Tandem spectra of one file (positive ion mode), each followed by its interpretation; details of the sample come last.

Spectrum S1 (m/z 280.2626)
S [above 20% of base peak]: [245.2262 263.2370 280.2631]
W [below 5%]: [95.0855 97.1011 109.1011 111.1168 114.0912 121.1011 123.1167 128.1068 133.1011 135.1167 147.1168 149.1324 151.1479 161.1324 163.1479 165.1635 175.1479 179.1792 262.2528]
Probably FA 18:2 amide, C18H33NO, as [M+H]+. RT = 1153 s.
Peak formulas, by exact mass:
  280.2631: C18H34NO+ (precursor)
  263.2370: C18H31O+ (NH3 lost)
  262.2528: C18H32N+ (H2O lost)
  245.2262: C18H29+ (H2O + NH3 lost)
  179.1792: C13H23+ (C5H11NO lost)
  165.1635: C12H21+ (C6H13NO lost)
  163.1479: C12H19+ (C6H15NO lost)
  151.1479: C11H19+ (C7H15NO lost)
  149.1324: C11H17+ (C7H17NO lost)
  147.1168: C11H15+ (C7H19NO lost)
  135.1167: C10H15+ (C8H19NO lost)
  133.1011: C10H13+ (C8H21NO lost)
  128.1068: C7H14NO+ (C11H20 lost)
  123.1167: C9H15+ (C9H19NO lost)
  121.1011: C9H13+ (C9H21NO lost)
  114.0912: C6H12NO+ (C12H22 lost)
  111.1168: C8H15+ (C10H19NO lost)
  109.1011: C8H13+ (C10H21NO lost)
  97.1011: C7H13+ (C11H21NO lost)
  95.0855: C7H11+ (C11H23NO lost)

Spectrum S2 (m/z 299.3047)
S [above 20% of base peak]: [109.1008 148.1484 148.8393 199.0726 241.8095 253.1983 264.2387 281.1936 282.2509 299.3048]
Ion formula probably C18H39N2O+. This scan alone may not settle the call. RT = 1155 s

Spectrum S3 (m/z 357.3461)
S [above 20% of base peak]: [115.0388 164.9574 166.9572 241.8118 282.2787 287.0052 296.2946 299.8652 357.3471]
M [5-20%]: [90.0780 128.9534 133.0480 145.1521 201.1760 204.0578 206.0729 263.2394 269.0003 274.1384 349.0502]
Ion formula probably C21H45N2O2+. This scan alone may not settle the call. RT = 1162 s

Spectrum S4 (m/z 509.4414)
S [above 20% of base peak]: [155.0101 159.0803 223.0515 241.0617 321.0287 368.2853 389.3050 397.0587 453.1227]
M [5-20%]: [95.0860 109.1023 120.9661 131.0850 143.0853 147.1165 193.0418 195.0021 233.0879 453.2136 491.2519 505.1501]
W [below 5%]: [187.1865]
Low-mass fragments fit 147.1165 C11H15+, 143.0853 C11H11+, 131.0850 C10H11+, 95.0860 C7H11+. No confident formula. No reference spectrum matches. RT = 1169 s

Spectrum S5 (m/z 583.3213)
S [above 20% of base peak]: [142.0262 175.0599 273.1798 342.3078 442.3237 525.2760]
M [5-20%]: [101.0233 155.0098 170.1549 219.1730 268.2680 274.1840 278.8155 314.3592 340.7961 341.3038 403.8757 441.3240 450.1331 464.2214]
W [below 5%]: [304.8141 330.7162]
C27H52O11P+; most likely C27H51O11P as [M+H]+. No structure assigned. RT = 1176 s

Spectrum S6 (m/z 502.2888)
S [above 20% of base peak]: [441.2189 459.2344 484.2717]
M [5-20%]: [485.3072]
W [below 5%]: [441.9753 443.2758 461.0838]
The ion is C23H46NNaO7P+. This scan alone may not settle the call. RT = 1185 s

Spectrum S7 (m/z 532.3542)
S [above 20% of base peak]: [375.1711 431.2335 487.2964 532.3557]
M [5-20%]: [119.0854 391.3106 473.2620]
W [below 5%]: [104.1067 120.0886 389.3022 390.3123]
Precursor loses C2H7N to 487.2964. Low-mass fragments fit 119.0854 C9H11+. No confident formula. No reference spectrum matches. RT = 1186 s

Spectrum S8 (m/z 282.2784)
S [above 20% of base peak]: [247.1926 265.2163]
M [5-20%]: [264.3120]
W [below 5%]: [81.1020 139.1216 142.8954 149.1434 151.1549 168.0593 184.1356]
Ion formula probably C18H36NO+. This scan alone may not settle the call. Some main peaks are unassigned, so the spectrum may be mixed. RT = 1189 s

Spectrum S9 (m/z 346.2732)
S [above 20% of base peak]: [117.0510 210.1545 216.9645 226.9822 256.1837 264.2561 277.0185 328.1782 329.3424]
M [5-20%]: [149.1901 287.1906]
Ion formula probably C22H36NO2+. RT = 1202 s

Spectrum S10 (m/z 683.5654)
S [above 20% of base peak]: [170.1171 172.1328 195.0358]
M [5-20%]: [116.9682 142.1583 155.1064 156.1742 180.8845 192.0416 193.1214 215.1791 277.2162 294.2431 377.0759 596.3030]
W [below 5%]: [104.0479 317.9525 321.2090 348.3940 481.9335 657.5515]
Low-mass fragments fit 156.1742 C10H22N+, 155.1064 C9H15O2+, 142.1583 C9H20N+. No confident formula. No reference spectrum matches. RT = 1206 s

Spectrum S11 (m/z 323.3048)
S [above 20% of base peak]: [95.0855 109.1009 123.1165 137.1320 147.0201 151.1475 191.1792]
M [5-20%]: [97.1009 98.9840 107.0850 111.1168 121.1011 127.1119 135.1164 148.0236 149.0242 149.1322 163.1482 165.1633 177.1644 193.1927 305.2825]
C20H39N2O+; most likely C20H38N2O as [M+H]+. No structure assigned. RT = 1213 s.
Peak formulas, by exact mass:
  191.1792: C14H23+ (C6H16N2O lost)
  177.1644: C13H21+ (C7H18N2O lost)
  165.1633: C12H21+ (C8H18N2O lost)
  163.1482: C12H19+ (C8H20N2O lost)
  151.1475: C11H19+ (C9H20N2O lost)
  149.1322: C11H17+ (C9H22N2O lost)
  137.1320: C10H17+ (C10H22N2O lost)
  135.1164: C10H15+ (C10H24N2O lost)
  127.1119: C8H15O+ (C12H24N2 lost)
  123.1165: C9H15+
  121.1011: C9H13+
  111.1168: C8H15+
  109.1009: C8H13+
  107.0850: C8H11+
  97.1009: C7H13+
  95.0855: C7H11+

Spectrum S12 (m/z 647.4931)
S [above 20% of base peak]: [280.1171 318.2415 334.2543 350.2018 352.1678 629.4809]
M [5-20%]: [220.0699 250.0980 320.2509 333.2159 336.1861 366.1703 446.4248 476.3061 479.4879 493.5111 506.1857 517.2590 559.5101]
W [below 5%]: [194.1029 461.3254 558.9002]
Ion formula probably C36H68N2NaO6+. This scan alone may not settle the call. RT = 1239 s

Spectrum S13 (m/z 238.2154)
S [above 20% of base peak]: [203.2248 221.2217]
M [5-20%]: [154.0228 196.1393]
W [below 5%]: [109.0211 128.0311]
The ion is C15H28NO+. This scan alone may not settle the call. Some main peaks are unassigned, so the spectrum may be mixed. RT = 1242 s

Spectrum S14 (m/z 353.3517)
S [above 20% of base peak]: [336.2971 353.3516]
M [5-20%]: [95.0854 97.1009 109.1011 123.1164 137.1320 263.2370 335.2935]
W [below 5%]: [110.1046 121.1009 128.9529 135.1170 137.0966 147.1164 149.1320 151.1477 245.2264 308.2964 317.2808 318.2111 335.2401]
Low-mass fragments fit 151.1477 C11H19+, 149.1320 C11H17+, 147.1164 C11H15+, 137.1320 C10H17+, 137.0966 C9H13O+, 135.1170 C10H15+, 123.1164 C9H15+, 121.1009 C9H13+, 109.1011 C8H13+, 97.1009 C7H13+, 95.0854 C7H11+. No confident formula. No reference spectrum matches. RT = 1257 s

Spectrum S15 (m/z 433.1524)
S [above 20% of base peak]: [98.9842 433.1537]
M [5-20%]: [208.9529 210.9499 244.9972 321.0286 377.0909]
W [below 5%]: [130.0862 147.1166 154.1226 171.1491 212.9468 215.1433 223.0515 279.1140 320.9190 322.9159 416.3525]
Precursor loses C4H8 to 377.0909. Low-mass fragments fit 147.1166 C11H15+. No confident formula. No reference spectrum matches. RT = 1277 s

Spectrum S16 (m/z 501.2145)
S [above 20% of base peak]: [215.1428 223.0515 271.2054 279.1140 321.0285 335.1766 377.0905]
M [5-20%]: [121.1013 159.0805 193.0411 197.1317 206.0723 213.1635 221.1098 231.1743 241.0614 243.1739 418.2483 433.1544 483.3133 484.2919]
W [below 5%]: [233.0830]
Low-mass fragments fit 121.1013 C9H13+. Formula candidates: C24H39O7P2+ (91% of fragment height). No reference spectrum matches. RT = 1286 s

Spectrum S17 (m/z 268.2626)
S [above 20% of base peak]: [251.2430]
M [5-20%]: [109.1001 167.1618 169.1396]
Ion formula probably C17H34NO+. Some main peaks are unassigned, so the spectrum may be mixed. RT = 1291 s

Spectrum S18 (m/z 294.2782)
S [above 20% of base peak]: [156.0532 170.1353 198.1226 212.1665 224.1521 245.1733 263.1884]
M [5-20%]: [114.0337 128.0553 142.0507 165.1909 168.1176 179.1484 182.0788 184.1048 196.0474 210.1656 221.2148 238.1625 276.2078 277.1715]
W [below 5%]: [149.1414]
The ion is C19H36NO+. This scan alone may not settle the call. Some main peaks are unassigned, so the spectrum may be mixed. RT = 1297 s

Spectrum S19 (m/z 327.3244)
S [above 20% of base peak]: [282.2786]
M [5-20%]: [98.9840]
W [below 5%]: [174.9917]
Ion formula probably C21H43O2+. RT = 1303 s

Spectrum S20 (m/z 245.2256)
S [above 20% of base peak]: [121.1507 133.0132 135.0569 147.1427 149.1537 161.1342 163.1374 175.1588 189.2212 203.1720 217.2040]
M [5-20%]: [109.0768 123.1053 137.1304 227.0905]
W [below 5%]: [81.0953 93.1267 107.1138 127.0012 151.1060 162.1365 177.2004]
The ion is C18H29+. This scan alone may not settle the call. Some main peaks are unassigned, so the spectrum may be mixed. RT = 1360 s

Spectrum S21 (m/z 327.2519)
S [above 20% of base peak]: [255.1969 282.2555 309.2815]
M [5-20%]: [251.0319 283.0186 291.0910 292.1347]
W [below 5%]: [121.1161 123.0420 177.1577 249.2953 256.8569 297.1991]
The ion is C19H35O4+. This scan alone may not settle the call. RT = 1368 s

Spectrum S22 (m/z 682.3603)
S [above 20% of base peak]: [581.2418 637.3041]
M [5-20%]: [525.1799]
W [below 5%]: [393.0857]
Precursor loses C2H7N to 637.3041. Formula candidates: C31H56NO15+ (96% of fragment height). Under C31H56NO15+: fragment formulas: 637.3041 C29H49O15+, 581.2418 C25H41O15+, 525.1799 C21H33O15+, 393.0857 C11H21O15+. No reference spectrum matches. RT = 1377 s

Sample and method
Source: Mus musculus
Instrument: LTQ Orbitrap Velos
Strain: C57BL/6J
Time: 4 days
Method: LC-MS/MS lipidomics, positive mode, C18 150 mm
Treatment: wild-type West Nile virus
Extract: MPLEx chloroform/methanol, lipid phase
Material: brain cortex
Dataset: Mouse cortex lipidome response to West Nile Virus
